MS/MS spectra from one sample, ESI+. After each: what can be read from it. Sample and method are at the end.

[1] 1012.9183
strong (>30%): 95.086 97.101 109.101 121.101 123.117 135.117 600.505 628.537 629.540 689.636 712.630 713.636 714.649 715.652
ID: Ion formula probably C65H120NO6+. What was isolated is the M+2 isotope of that ion. RT 72.4 min.

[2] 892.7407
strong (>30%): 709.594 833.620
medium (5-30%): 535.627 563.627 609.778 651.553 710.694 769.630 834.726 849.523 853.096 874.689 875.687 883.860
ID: Ion formula probably C57H98NO6+. RT 67.8 min.

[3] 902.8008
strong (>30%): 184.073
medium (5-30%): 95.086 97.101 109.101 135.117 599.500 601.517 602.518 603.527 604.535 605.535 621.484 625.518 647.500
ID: Fragments with one fitting formula: 135.117 C10H15+, 109.101 C8H13+, 97.101 C7H13+, 95.086 C7H11+. RT 69.7 min.

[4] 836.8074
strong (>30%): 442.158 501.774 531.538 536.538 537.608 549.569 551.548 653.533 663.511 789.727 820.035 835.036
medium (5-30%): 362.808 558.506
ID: Ion formula probably C53H106NO5+. RT 73.3 min.

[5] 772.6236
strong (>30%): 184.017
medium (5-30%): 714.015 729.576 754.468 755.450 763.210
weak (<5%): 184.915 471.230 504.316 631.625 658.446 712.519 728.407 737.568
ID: Ion formula probably C44H87NO7P+. This scan alone may not settle the call. RT 84.6 min.

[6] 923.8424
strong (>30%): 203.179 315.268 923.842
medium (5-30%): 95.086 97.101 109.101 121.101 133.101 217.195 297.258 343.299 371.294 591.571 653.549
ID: Fragments with one fitting formula: 133.101 C10H13+, 121.101 C9H13+, 109.101 C8H13+, 97.101 C7H13+, 95.086 C7H11+. RT 72.3 min.

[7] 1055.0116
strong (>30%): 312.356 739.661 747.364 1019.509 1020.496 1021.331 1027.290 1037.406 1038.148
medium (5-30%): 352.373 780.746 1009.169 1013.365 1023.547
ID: Ion formula probably C69H132NO5+. Another ion of the same compound would help confirm this. RT 74.8 min.

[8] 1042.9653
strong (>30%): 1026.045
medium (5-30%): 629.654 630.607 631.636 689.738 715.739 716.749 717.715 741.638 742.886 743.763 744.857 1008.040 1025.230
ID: Ion formula probably C67H126NO6+. What was isolated is the M+2 isotope of that ion. RT 73.3 min.

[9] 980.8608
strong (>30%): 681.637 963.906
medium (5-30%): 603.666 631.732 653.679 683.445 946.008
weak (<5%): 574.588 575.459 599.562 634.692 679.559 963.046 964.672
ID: Ion formula probably C63H114NO6+. This scan alone may not settle the call. Some main peaks are unassigned, so the spectrum may be mixed. RT 71.1 min.

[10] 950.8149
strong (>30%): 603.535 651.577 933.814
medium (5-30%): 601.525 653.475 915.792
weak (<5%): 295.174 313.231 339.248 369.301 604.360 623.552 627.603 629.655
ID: Ion formula probably C61H108NO6+. RT 69.9 min.
Assigned peaks: 603.535 = C39H71O4+; 653.475 = C41H65O6+; 933.814 = C61H107NO5+•

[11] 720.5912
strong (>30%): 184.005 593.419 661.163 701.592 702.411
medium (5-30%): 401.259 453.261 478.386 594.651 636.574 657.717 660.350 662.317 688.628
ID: Ion formula probably C40H83NO7P+. This scan alone may not settle the call. RT 89.7 min.

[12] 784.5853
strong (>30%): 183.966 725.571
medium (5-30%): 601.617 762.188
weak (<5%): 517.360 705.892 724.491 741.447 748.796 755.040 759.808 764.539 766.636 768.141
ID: Ion formula probably C44H83NO8P+. RT 77.9 min.

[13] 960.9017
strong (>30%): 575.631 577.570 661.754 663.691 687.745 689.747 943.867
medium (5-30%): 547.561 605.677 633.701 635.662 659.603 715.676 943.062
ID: Ion formula probably C61H118NO6+. This scan alone may not settle the call. RT 73.1 min.

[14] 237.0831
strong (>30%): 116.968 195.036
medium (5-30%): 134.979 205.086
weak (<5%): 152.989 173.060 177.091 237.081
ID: Probably not a sample metabolite as such: calcium adduct ion, CaC8H21O3S+. RT 68.7 min.

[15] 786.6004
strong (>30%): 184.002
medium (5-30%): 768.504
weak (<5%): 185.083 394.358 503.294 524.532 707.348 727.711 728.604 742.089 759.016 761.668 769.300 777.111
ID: Ion formula probably C44H85NO8P+. RT 78.3 min.

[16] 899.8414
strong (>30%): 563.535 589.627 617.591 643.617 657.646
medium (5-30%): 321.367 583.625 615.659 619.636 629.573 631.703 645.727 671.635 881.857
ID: Ion formula probably C59H111O5+. Another ion of the same compound would help confirm this. RT 72.6 min.

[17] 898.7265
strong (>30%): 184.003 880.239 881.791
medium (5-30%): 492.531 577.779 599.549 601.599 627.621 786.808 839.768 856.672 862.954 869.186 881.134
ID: Ion formula probably C52H101NO8P+. This scan alone may not settle the call. RT 75.3 min.

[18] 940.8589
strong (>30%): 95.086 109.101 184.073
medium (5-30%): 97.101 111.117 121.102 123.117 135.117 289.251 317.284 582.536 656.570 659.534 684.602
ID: Fragments with one fitting formula: 135.117 C10H15+, 123.117 C9H15+, 121.102 C9H13+, 111.117 C8H15+, 109.101 C8H13+, 97.101 C7H13+, 95.086 C7H11+. RT 71.7 min.

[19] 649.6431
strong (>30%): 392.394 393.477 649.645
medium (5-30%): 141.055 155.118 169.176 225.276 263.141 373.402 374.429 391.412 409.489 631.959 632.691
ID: Fragments with one fitting formula: 155.118 C8H15N2O+, 141.055 C7H9O3+. RT 73.8 min.

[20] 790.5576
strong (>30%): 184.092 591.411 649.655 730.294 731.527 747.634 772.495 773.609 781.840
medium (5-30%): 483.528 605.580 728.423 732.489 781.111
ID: Ion formula C42H81NO10P+; adduct and structure open. This scan alone may not settle the call. RT 89.8 min.

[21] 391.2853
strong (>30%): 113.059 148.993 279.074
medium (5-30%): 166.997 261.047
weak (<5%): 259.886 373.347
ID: Ion formula probably C24H39O4+. Some main peaks are unassigned, so the spectrum may be mixed. RT 74.7 min.

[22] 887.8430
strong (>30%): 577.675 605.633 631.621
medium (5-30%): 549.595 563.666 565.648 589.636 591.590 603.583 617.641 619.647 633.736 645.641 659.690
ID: Ion formula probably C58H111O5+. This scan alone may not settle the call. RT 72.9 min.

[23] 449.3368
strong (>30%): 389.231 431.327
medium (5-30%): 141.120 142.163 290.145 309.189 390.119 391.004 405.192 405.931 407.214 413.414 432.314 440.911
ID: Ion formula probably C26H45N2O4+. RT 82.2 min.

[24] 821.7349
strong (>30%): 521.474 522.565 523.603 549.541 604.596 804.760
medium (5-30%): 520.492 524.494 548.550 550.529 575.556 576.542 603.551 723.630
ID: Ion formula probably C50H97N2O6+. Another ion of the same compound would help confirm this. RT 68.2 min.

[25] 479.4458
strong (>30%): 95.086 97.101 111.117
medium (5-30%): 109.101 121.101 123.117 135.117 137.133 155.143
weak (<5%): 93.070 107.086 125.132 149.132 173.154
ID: Ion formula probably C31H59O3+. RT 69.5 min.
Assigned peaks: 95.086 = C7H11+; 97.101 = C7H13+; 107.086 = C8H11+; 109.101 = C8H13+; 111.117 = C8H15+; 121.101 = C9H13+; 123.117 = C9H15+; 135.117 = C10H15+; 137.133 = C10H17+; 149.132 = C11H17+; 155.143 = C10H19O+

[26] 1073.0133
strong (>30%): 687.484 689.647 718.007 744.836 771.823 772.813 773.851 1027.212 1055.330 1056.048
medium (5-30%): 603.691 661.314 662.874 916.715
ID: Ion formula probably C69H132NO6+. What was isolated is the M+2 isotope of that ion. RT 74.3 min.

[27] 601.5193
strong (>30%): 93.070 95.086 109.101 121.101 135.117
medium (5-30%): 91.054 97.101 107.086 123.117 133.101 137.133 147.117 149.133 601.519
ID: Ion C39H69O4+, likely [M+H-H2O]+ of C39H70O5; structure open. RT 69.3 min.
Assigned peaks: 91.054 = C7H7+; 93.070 = C7H9+; 95.086 = C7H11+; 97.101 = C7H13+; 107.086 = C8H11+; 109.101 = C8H13+; 121.101 = C9H13+; 123.117 = C9H15+; 133.101 = C10H13+; 135.117 = C10H15+; 137.133 = C10H17+; 147.117 = C11H15+; 149.133 = C11H17+; 601.519 = precursor

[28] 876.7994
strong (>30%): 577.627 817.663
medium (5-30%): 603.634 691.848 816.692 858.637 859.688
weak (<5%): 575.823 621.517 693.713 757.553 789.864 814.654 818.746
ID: Ion formula C55H106NO6+; adduct and structure open. This scan alone may not settle the call. Some main peaks are unassigned, so the spectrum may be mixed. RT 86.3 min.

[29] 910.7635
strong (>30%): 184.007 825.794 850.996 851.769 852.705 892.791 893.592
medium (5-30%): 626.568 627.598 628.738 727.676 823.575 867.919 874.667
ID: Ion formula probably C54H105NO7P+. RT 86.4 min.

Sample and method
Sample origin: Homo sapiens
Mass spectrometer: LTQ Orbitrap Velos
Preparation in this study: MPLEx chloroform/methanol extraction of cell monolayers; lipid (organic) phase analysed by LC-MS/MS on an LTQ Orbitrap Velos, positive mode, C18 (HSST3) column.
Time: 24 h
Treatment: mock infection
Material: cultured lung cells, lipid extract
Strain: Calu-3
Method: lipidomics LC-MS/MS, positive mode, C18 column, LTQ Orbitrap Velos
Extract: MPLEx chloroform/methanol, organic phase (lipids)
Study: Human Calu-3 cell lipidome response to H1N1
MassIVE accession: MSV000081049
